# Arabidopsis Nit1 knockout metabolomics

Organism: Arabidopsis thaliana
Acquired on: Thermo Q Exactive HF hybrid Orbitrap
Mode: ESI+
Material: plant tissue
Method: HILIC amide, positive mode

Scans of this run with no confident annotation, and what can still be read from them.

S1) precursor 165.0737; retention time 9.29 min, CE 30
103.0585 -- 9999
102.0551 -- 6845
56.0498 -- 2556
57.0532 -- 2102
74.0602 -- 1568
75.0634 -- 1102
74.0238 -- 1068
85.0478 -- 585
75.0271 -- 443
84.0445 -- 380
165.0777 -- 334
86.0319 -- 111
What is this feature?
By mass alone: 74.0602 C3H8NO+, 56.0498 C3H6N+. No formula scored well. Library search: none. The spectrum may be mixed.

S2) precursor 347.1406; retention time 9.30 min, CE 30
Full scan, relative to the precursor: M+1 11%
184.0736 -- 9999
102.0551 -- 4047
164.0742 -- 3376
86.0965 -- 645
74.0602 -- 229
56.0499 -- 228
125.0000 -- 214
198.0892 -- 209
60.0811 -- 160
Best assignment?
By mass alone: 102.0551 C4H8NO2+, 86.0965 C5H12N+. No formula scored well. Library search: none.

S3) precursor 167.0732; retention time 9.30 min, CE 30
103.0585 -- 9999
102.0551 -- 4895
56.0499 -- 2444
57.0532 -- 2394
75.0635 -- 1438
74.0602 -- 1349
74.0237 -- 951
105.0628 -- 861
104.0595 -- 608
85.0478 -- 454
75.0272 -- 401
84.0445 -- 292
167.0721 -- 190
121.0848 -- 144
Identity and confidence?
No formula scored well. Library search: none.

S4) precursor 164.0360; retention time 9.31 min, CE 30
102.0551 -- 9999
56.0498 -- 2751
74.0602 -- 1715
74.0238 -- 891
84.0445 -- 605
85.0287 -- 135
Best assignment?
By mass alone: 102.0551 C4H8NO2+, 84.0445 C4H6NO+, 74.0602 C3H8NO+, 74.0238 C2H4NO2+, 56.0498 C3H6N+. No formula scored well. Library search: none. The spectrum may be mixed.

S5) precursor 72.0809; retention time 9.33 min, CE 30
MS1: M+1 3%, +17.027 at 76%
72.0809 -- 9999 C4H10N+ (precursor)
55.0546 -- 369 C4H7+
57.0577 -- 113
Best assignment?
Composition C4H10N+; not identified further. May be an in-source fragment.

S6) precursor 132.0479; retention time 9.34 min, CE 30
61.0108 -- 9999 C2H5S+
73.0841 -- 6127
72.0809 -- 4812 C4H10N+
60.0559 -- 1742
86.0963 -- 1432
86.0602 -- 892 C4H8NO+
84.0444 -- 700 C4H6NO+
What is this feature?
Tentative composition C5H10NOS+.
Structure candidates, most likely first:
  Methionine, CSCCC(N)C(=O)O as [M+H-H2O]+, p=0.18
  3-ethyl-1,3-thiazolidin-2-one, CCN1CCSC1=O as [M+H]+, p=0.04
  not listed, p=0.78

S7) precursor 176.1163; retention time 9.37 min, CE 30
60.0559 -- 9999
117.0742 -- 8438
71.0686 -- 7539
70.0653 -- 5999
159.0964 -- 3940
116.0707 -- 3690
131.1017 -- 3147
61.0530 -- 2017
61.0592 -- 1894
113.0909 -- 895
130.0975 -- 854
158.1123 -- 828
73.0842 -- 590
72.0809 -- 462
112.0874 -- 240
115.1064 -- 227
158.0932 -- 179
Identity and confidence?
By mass alone: 116.0707 C5H10NO2+, 70.0653 C4H8N+. No formula scored well. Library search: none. The spectrum may be mixed.

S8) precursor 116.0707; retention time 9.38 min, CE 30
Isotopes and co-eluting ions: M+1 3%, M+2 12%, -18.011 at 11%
70.0653 -- 9999 C4H8N+
116.0708 -- 2439 C5H10NO2+ (precursor)
Identity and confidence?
Composition C5H10NO2+; not identified further. May be an in-source fragment.
